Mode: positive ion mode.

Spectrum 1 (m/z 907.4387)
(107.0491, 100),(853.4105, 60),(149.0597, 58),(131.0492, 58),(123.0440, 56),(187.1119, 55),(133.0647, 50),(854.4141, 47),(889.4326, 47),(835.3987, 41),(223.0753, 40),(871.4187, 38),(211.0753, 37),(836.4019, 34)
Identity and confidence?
Small ions: 123.0440 C7H7O2+, 107.0491 C7H7O+. Observed at 5.1 min.

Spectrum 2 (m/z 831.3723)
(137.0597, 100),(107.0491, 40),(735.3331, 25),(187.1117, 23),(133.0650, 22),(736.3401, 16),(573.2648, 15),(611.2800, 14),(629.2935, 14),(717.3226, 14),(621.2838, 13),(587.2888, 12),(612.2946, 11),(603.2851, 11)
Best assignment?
Small ions: 137.0597 C8H9O2+, 107.0491 C7H7O+. Observed at 5.0 min.

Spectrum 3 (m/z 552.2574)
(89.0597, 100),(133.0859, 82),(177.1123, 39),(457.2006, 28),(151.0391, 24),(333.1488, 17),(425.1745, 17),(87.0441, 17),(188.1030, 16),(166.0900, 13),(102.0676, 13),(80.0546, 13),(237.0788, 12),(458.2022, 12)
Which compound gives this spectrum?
Small ions: 133.0859 C6H13O3+, 89.0597 C4H9O2+, 87.0441 C4H7O2+. Commonly read as 133.0859 (polyethylene glycol unit), 89.0597 (polyethylene glycol unit), though other structures fit. Observed at 4.9 min.

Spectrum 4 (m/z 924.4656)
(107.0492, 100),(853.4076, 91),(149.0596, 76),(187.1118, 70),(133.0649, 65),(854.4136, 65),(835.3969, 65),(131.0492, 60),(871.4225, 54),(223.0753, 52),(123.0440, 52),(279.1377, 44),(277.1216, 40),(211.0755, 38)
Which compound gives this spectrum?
Small ions: 123.0440 C7H7O2+, 107.0492 C7H7O+. Observed at 5.1 min.

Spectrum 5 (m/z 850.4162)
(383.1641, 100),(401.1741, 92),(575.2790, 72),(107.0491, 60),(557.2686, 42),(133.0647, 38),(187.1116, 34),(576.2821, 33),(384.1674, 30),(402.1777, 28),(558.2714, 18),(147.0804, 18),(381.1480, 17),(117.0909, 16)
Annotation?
Small ions: 117.0909 C6H13O2+, 107.0491 C7H7O+. Observed at 5.2 min.

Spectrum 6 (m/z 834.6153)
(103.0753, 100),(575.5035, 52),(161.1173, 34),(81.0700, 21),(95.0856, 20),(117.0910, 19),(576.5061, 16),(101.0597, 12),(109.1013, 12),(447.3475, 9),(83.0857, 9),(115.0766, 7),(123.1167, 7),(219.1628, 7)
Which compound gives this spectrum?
Ion formula probably C41H88NO15+. This spectrum alone may not be enough to confirm it. (p = 0.57). Observed at 5.1 min.
Assigned peaks: m/z 81.0700 C6H9+; m/z 83.0857 C6H11+; m/z 95.0856 C7H11+; m/z 101.0597 C5H9O2+; m/z 103.0753 C5H11O2+; m/z 109.1013 C8H13+; m/z 117.0910 C6H13O2+; m/z 123.1167 C9H15+; m/z 161.1173 C8H17O3+; m/z 447.3475 C28H47O4+
Chance of each structure for C41H84O15 [M+NH4]+: CCCCCCCCCCCCCOCCOCCOCCOCCOCCOCCOCCOCCOCCOCCOCCOCCOCCOCCO 0.22; CC(C)CCCCCCCCCCOCCOCCOCCOCCOCCOCCOCCOCCOCCOCCOCCOCCOCCOCCO 0.07; not listed 0.71

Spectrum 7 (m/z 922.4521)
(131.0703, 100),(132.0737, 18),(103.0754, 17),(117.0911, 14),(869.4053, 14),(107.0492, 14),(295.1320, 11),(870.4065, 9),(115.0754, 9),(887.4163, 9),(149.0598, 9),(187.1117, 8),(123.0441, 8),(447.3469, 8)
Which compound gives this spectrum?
Small ions: 131.0703 C6H11O3+, 123.0441 C7H7O2+, 117.0911 C6H13O2+, 115.0754 C6H11O2+, 107.0492 C7H7O+, 103.0754 C5H11O2+. Observed at 5.3 min.

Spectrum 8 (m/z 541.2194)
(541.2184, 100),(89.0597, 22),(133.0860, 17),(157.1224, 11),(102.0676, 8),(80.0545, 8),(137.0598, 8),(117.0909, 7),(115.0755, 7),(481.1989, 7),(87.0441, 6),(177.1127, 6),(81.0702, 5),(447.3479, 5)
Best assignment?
Losses from the precursor: C2H4O2 to 481.1989. Small ions: 157.1224 C9H17O2+, 137.0598 C8H9O2+, 133.0860 C6H13O3+, 117.0909 C6H13O2+, 115.0755 C6H11O2+, 89.0597 C4H9O2+, 87.0441 C4H7O2+, 81.0702 C6H9+. Commonly read as 133.0860 (polyethylene glycol unit), 89.0597 (polyethylene glycol unit), though other structures fit. Observed at 5.0 min.

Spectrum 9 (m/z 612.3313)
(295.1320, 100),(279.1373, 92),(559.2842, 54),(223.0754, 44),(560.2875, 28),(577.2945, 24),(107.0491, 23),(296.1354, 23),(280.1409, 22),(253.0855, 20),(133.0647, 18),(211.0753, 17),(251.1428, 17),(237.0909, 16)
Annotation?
Losses from the precursor: H2O + NH3 to 577.2945. Small ions: 107.0491 C7H7O+. Observed at 5.2 min.

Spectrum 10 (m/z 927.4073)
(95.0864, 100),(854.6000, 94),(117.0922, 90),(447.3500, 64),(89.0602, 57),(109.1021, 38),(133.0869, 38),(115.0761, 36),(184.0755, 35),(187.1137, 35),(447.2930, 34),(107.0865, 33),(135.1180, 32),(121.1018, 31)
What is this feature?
Small ions: 89.0602 C4H9O2+. Commonly read as 89.0602 (polyethylene glycol unit), though other structures fit. Observed at 5.3 min.

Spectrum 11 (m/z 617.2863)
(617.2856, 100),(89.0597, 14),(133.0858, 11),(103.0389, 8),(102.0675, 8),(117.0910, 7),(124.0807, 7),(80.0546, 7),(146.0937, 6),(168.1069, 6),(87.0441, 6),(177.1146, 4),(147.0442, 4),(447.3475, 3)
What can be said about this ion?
Ion formula probably C38H42NaO6+. This ion alone may not settle the call. (p = 0.60). Observed at 5.2 min.
Assigned peaks: m/z 87.0441 C4H7O2+; m/z 103.0389 C4H7O3+; m/z 117.0910 C6H13O2+; m/z 147.0442 C9H7O2+; m/z 617.2856 C38H42NaO6+ (precursor)

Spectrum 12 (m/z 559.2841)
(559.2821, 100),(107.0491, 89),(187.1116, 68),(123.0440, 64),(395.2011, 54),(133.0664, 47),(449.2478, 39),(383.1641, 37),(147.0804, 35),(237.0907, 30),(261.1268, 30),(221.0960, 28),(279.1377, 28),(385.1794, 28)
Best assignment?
Small ions: 123.0440 C7H7O2+, 107.0491 C7H7O+. Observed at 5.1 min.

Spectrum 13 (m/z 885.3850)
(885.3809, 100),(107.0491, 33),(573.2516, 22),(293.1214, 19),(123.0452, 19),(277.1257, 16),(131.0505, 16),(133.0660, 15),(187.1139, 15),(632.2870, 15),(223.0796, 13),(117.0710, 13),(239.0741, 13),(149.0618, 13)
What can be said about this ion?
Small ions: 107.0491 C7H7O+. Observed at 5.0 min.

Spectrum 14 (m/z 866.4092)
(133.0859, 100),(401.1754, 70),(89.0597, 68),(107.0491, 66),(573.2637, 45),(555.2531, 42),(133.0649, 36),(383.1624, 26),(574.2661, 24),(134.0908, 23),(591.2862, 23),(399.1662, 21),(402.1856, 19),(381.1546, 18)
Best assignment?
Small ions: 133.0859 C6H13O3+, 107.0491 C7H7O+, 89.0597 C4H9O2+. Commonly read as 133.0859 (polyethylene glycol unit), 89.0597 (polyethylene glycol unit), though other structures fit. Observed at 4.9 min.

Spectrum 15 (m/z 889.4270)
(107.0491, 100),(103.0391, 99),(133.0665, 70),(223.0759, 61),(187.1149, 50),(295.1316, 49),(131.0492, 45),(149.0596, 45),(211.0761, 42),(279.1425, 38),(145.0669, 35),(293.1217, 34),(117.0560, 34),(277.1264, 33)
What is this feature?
Small ions: 107.0491 C7H7O+, 103.0391 C4H7O3+. Observed at 5.1 min.

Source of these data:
Sample origin: Zea mays with Bacillus subtilis
MS platform: Q-Exactive
Preparation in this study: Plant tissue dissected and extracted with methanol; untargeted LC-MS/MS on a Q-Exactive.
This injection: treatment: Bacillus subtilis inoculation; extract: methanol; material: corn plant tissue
Study: Corn-Bacillus Interaction V
